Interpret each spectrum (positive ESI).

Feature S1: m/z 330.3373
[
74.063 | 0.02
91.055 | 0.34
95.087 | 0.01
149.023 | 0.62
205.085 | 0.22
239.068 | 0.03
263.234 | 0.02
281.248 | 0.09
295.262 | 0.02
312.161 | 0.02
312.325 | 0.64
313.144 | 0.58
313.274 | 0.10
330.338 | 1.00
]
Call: Neutral losses: H2O to 312.325. Best ion formula, uncertain: C20H44NO2+. tR 138 s.

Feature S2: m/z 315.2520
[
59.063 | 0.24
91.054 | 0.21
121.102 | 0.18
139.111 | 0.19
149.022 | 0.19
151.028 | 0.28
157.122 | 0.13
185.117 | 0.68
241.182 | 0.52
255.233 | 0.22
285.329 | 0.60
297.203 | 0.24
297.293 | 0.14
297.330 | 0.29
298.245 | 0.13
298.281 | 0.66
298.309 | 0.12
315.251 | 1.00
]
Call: [M+H]+ of C18H34O4; best candidate, uncertain: Dibutyl sebacate, CCCCOC(=O)CCCCCCCCC(=O)OCCCC. tR 140 s.

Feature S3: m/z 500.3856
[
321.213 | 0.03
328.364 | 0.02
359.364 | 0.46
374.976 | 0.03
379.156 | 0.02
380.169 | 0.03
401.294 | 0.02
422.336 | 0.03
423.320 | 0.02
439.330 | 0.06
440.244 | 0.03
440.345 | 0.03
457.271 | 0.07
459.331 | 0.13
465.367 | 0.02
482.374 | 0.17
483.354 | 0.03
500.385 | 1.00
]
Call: Neutral losses: H2O to 482.374. Best ion formula, uncertain: C30H50N3O3+. tR 146 s.

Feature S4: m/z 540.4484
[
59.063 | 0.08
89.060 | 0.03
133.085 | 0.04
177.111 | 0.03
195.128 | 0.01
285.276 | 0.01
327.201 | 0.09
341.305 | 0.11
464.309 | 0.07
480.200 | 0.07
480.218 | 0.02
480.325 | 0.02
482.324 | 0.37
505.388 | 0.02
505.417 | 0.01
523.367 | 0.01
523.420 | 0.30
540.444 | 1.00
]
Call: Neutral losses: NH3 to 523.420. Composition C28H62NO8+; not identified further. tR 146 s.

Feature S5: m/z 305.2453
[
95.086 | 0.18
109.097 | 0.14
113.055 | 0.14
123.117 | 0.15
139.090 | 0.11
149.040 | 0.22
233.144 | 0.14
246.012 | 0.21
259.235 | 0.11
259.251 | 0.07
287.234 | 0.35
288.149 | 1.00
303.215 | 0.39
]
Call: Neutral losses: H2O to 287.234. Small ions: 123.117 C9H15+, 95.086 C7H11+. Formula: undetermined. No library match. tR 148 s.

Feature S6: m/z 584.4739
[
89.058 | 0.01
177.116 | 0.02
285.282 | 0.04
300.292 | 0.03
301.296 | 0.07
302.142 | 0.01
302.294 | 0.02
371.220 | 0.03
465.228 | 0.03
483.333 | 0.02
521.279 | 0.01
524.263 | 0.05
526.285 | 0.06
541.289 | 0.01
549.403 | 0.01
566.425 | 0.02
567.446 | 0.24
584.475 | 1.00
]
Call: Neutral losses: NH3 to 567.446. Best ion formula, uncertain: C30H66NO9+. tR 149 s.

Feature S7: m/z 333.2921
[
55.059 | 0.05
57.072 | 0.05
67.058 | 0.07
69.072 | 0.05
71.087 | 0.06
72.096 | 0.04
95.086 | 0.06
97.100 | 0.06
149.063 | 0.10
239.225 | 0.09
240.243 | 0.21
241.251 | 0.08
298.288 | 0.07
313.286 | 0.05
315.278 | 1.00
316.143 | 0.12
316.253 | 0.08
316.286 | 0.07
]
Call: Small ions: 95.086 C7H11+. Candidate ion formulas, none certain: C21H37N2O+ (score 0.51, explains 35%). Top candidate: [M+H]+ of C21H36N2O. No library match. tR 153 s.

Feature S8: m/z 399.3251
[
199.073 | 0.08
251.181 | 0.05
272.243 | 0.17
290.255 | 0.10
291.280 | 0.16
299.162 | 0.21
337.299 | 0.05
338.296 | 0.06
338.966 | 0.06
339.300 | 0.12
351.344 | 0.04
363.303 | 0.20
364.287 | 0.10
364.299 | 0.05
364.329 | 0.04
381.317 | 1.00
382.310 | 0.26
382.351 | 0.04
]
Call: Neutral losses: 2 H2O to 363.303. Best ion formula, uncertain: C27H43O2+. Class: Steroids and steroid derivatives. Confidence 0.84. tR 154 s.
Chance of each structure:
Secalciferol, C=C1CCC(O)CC1=CC=C1CCCC2(C)C1CCC2C(C)CCC(O)C(C)(C)O as [M+H-H2O]+: 27%
Calcitriol, C=C1C(=CC=C2CCCC3(C)C2CCC3C(C)CCCC(C)(C)O)CC(O)CC1O as [M+H-H2O]+: 19%
Tacalcitol, C=C1C(=CC=C2CCCC3(C)C2CCC3C(C)CCC(O)C(C)C)CC(O)CC1O as [M+H-H2O]+: 6%
CC(C)CCCC(C)C1CCC2C3=CC=C4CC(O)C5OC5C4(C)C3CCC21C as [M+H]+: 5%
other: 43%

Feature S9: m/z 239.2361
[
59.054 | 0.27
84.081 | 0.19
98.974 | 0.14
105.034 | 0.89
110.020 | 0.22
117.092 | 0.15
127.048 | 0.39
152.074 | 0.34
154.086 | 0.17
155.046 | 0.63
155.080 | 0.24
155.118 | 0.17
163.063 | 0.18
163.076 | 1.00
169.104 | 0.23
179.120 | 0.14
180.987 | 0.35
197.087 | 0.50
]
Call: Formula: undetermined. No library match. tR 155 s.

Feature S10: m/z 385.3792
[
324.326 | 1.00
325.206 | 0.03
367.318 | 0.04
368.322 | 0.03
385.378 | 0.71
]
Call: Best ion formula, uncertain: C23H49N2O2+. Confidence 0.69. tR 155 s.

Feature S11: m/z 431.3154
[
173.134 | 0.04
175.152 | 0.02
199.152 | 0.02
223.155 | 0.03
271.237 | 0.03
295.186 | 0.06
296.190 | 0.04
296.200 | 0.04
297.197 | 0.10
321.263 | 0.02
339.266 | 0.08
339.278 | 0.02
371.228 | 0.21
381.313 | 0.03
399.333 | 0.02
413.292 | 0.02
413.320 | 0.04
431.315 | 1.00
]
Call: Best ion formula, uncertain: C27H43O4+. This spectrum alone may not be enough to confirm it. tR 156 s.

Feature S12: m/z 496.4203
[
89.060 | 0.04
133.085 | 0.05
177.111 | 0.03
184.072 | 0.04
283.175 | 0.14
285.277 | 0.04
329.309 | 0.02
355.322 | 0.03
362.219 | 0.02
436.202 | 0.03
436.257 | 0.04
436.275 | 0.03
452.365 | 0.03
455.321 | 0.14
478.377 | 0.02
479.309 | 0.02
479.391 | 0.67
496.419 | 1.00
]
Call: Best ion formula, uncertain: C26H58NO7+. tR 156 s.

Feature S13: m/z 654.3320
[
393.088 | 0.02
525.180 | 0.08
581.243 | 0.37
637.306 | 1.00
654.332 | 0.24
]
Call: Neutral losses: NH3 to 637.306. [M+NH4]+ of C33H50O8P2; best candidate, uncertain: CC(C)(C)c1ccc(OP2(=O)OCC3(CO2)COP(=O)(Oc2ccc(C(C)(C)C)cc2C(C)(C)C)OC3)c(C(C)(C)C)c1. Confidence 0.63. tR 157 s.
Chance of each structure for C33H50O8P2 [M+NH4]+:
CC(C)(C)c1ccc(OP2(=O)OCC3(CO2)COP(=O)(Oc2ccc(C(C)(C)C)cc2C(C)(C)C)OC3)c(C(C)(C)C)c1: 63%
other: 37%

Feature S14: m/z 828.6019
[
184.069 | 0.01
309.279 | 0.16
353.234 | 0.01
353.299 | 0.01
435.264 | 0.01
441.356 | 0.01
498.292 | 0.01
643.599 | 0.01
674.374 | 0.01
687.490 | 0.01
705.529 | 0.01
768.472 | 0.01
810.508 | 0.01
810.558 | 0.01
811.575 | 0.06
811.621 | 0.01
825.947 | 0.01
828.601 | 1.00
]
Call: Neutral losses: NH3 to 811.575. Best ion formula, uncertain: C42H86NO14+. Confidence 0.73. tR 157 s.

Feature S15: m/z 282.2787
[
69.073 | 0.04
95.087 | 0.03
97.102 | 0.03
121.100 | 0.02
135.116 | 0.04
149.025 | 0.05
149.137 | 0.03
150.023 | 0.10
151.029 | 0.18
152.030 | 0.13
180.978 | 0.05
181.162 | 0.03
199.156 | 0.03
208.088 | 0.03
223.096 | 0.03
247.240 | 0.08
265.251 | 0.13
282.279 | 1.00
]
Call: Neutral losses: NH3 to 265.251. Best ion formula, uncertain: C18H36NO+. tR 160 s.

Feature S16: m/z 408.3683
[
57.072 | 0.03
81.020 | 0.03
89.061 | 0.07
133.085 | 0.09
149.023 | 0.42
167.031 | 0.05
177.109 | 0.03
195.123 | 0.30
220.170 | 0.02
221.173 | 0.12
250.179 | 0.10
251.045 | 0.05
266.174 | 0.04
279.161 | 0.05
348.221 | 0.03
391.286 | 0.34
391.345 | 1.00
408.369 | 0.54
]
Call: Composition C22H50NO5+; not identified further. This scan alone may not settle the call. tR 161 s.

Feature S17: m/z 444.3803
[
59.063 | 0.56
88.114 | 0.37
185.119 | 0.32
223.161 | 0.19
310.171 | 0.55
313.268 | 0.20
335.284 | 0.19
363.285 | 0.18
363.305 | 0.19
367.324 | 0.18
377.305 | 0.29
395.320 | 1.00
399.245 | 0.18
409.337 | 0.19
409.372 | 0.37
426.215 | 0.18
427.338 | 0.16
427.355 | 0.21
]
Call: Neutral losses: NH3 to 427.355. Formula: undetermined. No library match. tR 161 s.

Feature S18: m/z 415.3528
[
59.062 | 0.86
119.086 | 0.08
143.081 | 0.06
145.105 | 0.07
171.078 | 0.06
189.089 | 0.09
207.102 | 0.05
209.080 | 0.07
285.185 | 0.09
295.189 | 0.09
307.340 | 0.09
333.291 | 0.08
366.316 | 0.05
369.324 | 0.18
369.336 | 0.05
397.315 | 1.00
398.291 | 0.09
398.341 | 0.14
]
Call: Best ion formula, uncertain: C23H47N2O4+. Another ion of the same compound would help confirm this. tR 163 s.

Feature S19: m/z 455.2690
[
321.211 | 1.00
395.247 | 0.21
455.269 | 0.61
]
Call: Neutral losses: C2H4O2 to 395.247. Candidate ion formulas, none certain: C21H45O6P2+ (score 0.35, explains 94%). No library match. tR 167 s.

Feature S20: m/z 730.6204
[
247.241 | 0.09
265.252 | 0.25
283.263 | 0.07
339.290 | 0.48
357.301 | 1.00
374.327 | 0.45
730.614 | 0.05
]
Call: Likely the lipid MG 18:1 (C21H40O4, [2M+NH4]+). Another ion of the same compound would help confirm this. Confidence 0.83. tR 167 s.

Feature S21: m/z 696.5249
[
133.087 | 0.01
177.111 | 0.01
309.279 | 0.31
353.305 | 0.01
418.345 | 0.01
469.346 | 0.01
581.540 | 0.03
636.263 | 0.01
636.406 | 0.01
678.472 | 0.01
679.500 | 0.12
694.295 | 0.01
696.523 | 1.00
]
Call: Neutral losses: NH3 to 679.500. [M+NH4]+ of C36H70O11; a weak lead is CCCCCCCCC=CCCCCCCCC(=O)OCCOCCOCCOCCOCCOCCOCCOCCOCCO or something close to it. Class: Fatty Acyls. Confidence 0.59. tR 173 s.
Chance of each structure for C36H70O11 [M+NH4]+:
CCCCCCCCC=CCCCCCCCC(=O)OCCOCCOCCOCCOCCOCCOCCOCCOCCO: 59%
other: 41%

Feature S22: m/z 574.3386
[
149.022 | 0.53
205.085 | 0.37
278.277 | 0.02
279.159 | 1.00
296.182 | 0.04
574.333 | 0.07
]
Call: [2M+NH4]+ of C16H22O4; probably Dibutyl phthalate, CCCCOC(=O)c1ccccc1C(=O)OCCCC or a near isomer. Class: Benzene and substituted derivatives. Another ion of the same compound would help confirm this. Confidence 0.82. tR 176 s.

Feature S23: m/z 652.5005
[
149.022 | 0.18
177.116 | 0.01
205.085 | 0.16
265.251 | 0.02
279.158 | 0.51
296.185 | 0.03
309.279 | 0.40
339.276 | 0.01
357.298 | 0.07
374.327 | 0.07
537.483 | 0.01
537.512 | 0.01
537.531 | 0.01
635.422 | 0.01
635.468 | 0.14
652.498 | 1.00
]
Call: [M+NH4]+ of C34H66O10; a weak lead is CCCCCCCCC=CCCCCCCCC(=O)OCCOCCOCCOCCOCCOCCOCCOCCO or something close to it. Confidence 0.66. tR 176 s.
Chance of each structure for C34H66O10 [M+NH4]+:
CCCCCCCCC=CCCCCCCCC(=O)OCCOCCOCCOCCOCCOCCOCCOCCO: 66%
other: 34%

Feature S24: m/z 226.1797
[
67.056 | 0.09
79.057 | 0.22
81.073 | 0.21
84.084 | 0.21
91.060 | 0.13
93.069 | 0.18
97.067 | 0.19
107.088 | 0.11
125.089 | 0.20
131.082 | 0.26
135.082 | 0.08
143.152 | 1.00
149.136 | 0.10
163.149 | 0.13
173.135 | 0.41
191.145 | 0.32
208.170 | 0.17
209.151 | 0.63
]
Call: Neutral losses: H2O to 208.170. Small ions: 163.149 C12H19+, 93.069 C7H9+. Formula: undetermined. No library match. tR 178 s.

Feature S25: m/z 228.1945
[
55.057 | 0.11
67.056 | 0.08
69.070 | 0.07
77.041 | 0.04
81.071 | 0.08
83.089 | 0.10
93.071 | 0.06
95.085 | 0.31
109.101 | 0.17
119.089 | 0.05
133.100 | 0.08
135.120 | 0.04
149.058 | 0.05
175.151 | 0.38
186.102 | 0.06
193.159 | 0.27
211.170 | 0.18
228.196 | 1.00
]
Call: Composition C13H26NO2+; not identified further. Class: Fatty Acyls. Confidence 1.00. tR 178 s.

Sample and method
Sample origin: Mus musculus
Method: QTOF positive mode
Treatment: palmitate + oleate
Genotype: RAGE knockout
Material: macrophages
Study: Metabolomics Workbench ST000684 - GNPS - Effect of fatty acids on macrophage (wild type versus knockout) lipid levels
